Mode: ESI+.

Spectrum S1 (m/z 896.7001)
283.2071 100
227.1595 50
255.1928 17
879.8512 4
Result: Likely CCCCCCCCCCCCCCCC(=O)OCCOCCOCCOCCOCCOCCOCCOCCOCCOCCOC(=O)CCCCCCCCCCC or a close isomer (C48H94O13, [M+NH4]+). This scan alone may not settle the call. Elutes at 51.4 min.
Chance of each structure for C48H94O13 [M+NH4]+: CCCCCCCCCCCCCCCC(=O)OCCOCCOCCOCCOCCOCCOCCOCCOCCOCCOC(=O)CCCCCCCCCCC: 0.74 | none of these: 0.26
Fragment ions: 283.2071 C20H27O+

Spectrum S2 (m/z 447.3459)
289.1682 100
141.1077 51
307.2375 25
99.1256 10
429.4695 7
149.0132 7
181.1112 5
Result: Best ion formula, uncertain: C28H47O4+. This scan alone may not settle the call. Much of the strong signal is not assigned to this ion. Elutes at 50.9 min.

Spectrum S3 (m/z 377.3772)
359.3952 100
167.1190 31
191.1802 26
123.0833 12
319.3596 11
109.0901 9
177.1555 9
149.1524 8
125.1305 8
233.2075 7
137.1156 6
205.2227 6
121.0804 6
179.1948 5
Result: Best ion formula, uncertain: C26H49O+. This scan alone may not settle the call. Much of the strong signal is not assigned to this ion. Elutes at 49.3 min.

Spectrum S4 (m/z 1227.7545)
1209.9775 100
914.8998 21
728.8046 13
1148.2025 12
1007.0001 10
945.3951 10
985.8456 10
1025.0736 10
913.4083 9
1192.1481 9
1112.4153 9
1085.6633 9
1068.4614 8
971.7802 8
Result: Best ion formula, uncertain: C60H111N2O23+. This ion alone may not settle the call. Much of the strong signal is not assigned to this ion. Elutes at 49.5 min.

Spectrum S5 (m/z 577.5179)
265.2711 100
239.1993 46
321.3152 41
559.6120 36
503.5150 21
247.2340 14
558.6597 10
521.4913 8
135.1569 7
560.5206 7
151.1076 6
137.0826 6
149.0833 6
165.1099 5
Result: Composition C37H69O4+; not identified further. This scan alone may not settle the call. Elutes at 50.5 min.

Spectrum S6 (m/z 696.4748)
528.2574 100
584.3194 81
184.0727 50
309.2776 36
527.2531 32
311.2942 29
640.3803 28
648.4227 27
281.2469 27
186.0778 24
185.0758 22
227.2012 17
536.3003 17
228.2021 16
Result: Formula: undetermined. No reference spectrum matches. Elutes at 50.7 min.

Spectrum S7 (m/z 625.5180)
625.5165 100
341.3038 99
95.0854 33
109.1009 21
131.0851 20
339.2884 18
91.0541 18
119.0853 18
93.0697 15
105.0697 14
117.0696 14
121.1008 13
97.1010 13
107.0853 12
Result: Best ion formula, uncertain: C41H69O4+. Elutes at 50.0 min.
Fragment ions: 91.0541 C7H7+ | 93.0697 C7H9+ | 95.0854 C7H11+ | 97.1010 C7H13+ | 105.0697 C8H9+ | 107.0853 C8H11+ | 109.1009 C8H13+ | 117.0696 C9H9+ | 119.0853 C9H11+ | 121.1008 C9H13+ | 131.0851 C10H11+ | 339.2884 C21H39O3+ | 341.3038 C21H41O3+ | 625.5165 precursor

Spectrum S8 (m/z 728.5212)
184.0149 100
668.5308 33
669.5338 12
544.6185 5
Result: A weak lead: PC 32:3, C40H74NO8P, [M+H]+. This scan alone may not settle the call. Elutes at 49.9 min.
Fragment ions: 184.0149 C7H7NO3P+

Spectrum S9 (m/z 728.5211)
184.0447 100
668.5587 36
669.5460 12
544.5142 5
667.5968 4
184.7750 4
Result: Best ion formula, uncertain: C40H75NO8P+. Elutes at 50.9 min.

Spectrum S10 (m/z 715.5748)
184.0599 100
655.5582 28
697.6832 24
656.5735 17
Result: Tentative formulas, best first: C40H80N2O6P+ (score 0.11, explains 70%). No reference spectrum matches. Elutes at 51.2 min.

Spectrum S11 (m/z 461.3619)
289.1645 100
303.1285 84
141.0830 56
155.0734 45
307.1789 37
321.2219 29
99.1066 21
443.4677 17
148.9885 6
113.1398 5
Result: Best ion formula, uncertain: C29H49O4+. This scan alone may not settle the call. Much of the strong signal is not assigned to this ion. Elutes at 50.8 min.

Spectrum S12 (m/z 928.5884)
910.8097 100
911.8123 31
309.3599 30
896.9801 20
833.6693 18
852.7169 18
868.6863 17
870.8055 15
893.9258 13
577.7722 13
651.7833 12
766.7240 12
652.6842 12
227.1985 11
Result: Best ion formula, uncertain: C49H87NO13P+. Much of the strong signal is not assigned to this ion. Elutes at 51.4 min.

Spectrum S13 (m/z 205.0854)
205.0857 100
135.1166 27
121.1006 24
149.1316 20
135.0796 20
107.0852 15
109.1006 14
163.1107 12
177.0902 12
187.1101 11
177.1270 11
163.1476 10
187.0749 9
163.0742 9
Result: Composition C12H13O3+; not identified further. Elutes at 49.5 min.

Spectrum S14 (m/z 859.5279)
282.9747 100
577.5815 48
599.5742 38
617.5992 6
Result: C43H81NaO13P+; most likely C43H81O13P as [M+Na]+. No structure assigned. Likely class: Glycerophospholipids. This scan alone may not settle the call. Elutes at 50.7 min.

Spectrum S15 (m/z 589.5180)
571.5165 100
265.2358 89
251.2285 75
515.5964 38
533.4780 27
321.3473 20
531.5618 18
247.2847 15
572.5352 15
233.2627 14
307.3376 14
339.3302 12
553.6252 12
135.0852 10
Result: Best ion formula, uncertain: C38H69O4+. Elutes at 49.6 min.

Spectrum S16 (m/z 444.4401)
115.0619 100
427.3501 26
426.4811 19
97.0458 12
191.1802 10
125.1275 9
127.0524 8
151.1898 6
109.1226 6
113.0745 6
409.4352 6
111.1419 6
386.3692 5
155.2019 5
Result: Best ion formula, uncertain: C27H58NO3+. This scan alone may not settle the call. Elutes at 50.6 min.

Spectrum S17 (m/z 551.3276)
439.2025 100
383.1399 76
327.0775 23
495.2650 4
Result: [M+H]+ of C34H47O4P; a weak lead is bis(2,4-ditert-butylphenyl) phenyl phosphate, CC(C)(C)c1ccc(OP(=O)(Oc2ccccc2)Oc2ccc(C(C)(C)C)cc2C(C)(C)C)c(C(C)(C)C)c1 or something close to it. Likely class: Organic phosphoric acids and derivatives. Elutes at 49.3 min.
Chance of each structure for C34H47O4P [M+H]+: bis(2,4-ditert-butylphenyl) phenyl phosphate, CC(C)(C)c1ccc(OP(=O)(Oc2ccccc2)Oc2ccc(C(C)(C)C)cc2C(C)(C)C)c(C(C)(C)C)c1: 0.33 | none of these: 0.67
Fragment ions: 327.0775 C18H16O4P+ | 383.1399 C22H24O4P+ | 439.2025 C26H32O4P+ | 495.2650 C30H40O4P+ loss of C4H8

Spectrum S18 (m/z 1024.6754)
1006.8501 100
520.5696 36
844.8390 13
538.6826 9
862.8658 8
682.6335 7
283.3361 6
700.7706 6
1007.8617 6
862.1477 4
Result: Best ion formula, uncertain: C52H98NO18+. This ion alone may not settle the call. Much of the strong signal is not assigned to this ion. Elutes at 50.9 min.

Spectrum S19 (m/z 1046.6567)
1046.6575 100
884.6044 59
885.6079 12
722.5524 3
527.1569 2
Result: [M+Na]+ of C52H97NO18; a weak lead is iGb3Cer d18:1/16:0, CCCCCCCCCCCCCC=CC(O)C(COC1OC(CO)C(OC2OC(CO)C(O)C(OC3OC(CO)C(O)C(O)C3O)C2O)C(O)C1O)NC(=O)CCCCCCCCCCCCCCC or something close to it. Likely class: Sphingolipids. Elutes at 51.0 min.
Chance of each structure for C52H97NO18 [M+Na]+: iGb3Cer d18:1/16:0, CCCCCCCCCCCCCC=CC(O)C(COC1OC(CO)C(OC2OC(CO)C(O)C(OC3OC(CO)C(O)C(O)C3O)C2O)C(O)C1O)NC(=O)CCCCCCCCCCCCCCC: 0.07 | CCCCCCCCCCCCCC=CC(O)C(COC1OC(CO)C(OC2OC(CO)C(OC3OC(CO)C(O)C(O)C3O)C(O)C2O)C(O)C1O)NC(=O)CCCCCCCCCCCCCCC: 0.07 | CCCCCCCCCCCCC=CC(O)C(COC1OC(CO)C(OC2OC(CO)C(OC3OC(CO)C(O)C(O)C3O)C(O)C2O)C(O)C1O)NC(=O)CCCCCCCCCCCCCCCC: 0.04 | CCCCCCCCCCCCCCC=CC(O)C(COC1OC(CO)C(OC2OC(CO)C(OC3OC(CO)C(O)C(O)C3O)C(O)C2O)C(O)C1O)NC(=O)CCCCCCCCCCCCCC: 0.03 | none of these: 0.79
Fragment ions: 722.5524 C40H77NNaO8+ | 884.6044 C46H87NNaO13+ | 1046.6575 precursor

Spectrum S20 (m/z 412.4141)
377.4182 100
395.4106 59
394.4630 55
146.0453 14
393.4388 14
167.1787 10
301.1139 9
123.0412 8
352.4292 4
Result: Best ion formula, uncertain: C26H54NO2+. Much of the strong signal is not assigned to this ion. Elutes at 49.2 min.

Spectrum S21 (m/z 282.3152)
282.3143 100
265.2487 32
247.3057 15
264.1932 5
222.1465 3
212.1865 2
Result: Best ion formula, uncertain: C19H40N+. This scan alone may not settle the call. Elutes at 49.2 min.

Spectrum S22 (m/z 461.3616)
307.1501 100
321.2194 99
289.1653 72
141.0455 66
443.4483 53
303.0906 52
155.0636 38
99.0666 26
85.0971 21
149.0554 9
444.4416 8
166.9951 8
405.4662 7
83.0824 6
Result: Composition C29H49O4+; not identified further. This scan alone may not settle the call. Much of the strong signal is not assigned to this ion. Elutes at 49.8 min.

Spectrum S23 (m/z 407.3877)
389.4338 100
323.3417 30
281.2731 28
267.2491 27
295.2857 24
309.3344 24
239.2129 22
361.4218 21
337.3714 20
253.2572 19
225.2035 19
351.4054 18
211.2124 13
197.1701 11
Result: Composition C27H51O2+; not identified further. This scan alone may not settle the call. Much of the strong signal is not assigned to this ion. Elutes at 49.7 min.

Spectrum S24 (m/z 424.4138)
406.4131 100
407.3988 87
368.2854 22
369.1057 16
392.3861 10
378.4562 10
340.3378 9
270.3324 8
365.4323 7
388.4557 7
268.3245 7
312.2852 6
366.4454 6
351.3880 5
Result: Composition C27H54NO2+; not identified further. This scan alone may not settle the call. Much of the strong signal is not assigned to this ion. Elutes at 49.4 min.

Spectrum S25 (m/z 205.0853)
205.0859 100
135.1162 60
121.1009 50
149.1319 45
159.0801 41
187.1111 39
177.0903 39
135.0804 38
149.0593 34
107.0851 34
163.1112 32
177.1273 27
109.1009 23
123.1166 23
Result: Composition C12H13O3+; not identified further. Elutes at 50.6 min.

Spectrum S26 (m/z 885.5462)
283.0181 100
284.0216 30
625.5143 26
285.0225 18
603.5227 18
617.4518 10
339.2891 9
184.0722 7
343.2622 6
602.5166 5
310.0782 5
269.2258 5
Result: Best ion formula, uncertain: C47H82O13P+. Elutes at 49.2 min.

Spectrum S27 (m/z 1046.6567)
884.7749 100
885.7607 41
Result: Composition C52H97NNaO18+; not identified further. This scan alone may not settle the call. Elutes at 51.0 min.

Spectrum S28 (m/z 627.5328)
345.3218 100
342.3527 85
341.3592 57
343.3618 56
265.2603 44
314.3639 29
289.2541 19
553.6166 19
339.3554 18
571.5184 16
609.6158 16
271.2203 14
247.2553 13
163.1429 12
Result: Composition C41H71O4+; not identified further. This scan alone may not settle the call. Much of the strong signal is not assigned to this ion. Elutes at 49.9 min.

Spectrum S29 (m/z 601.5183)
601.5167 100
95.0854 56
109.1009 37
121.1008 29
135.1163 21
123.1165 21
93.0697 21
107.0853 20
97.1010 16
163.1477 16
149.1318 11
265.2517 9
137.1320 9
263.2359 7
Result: C39H69O4+; most likely C39H70O5 as [M+H-H2O]+. No structure assigned. Elutes at 49.9 min.
Fragment ions: 93.0697 C7H9+ | 95.0854 C7H11+ | 97.1010 C7H13+ | 107.0853 C8H11+ | 109.1009 C8H13+ | 121.1008 C9H13+ | 123.1165 C9H15+ | 135.1163 C10H15+ | 137.1320 C10H17+ | 149.1318 C11H17+ | 163.1477 C12H19+ | 263.2359 C18H31O+ | 265.2517 C18H33O+ | 601.5167 precursor

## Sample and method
Organism: Homo sapiens
MS platform: LTQ Orbitrap Velos
Preparation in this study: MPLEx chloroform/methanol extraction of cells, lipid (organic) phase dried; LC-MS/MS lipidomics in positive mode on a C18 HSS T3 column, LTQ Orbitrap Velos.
Sample: material: primary lung fibroblasts; method: lipidomics LC-MS/MS, HSST3 column, positive mode; time: 36 h; treatment: icMERS-CoV infection
Data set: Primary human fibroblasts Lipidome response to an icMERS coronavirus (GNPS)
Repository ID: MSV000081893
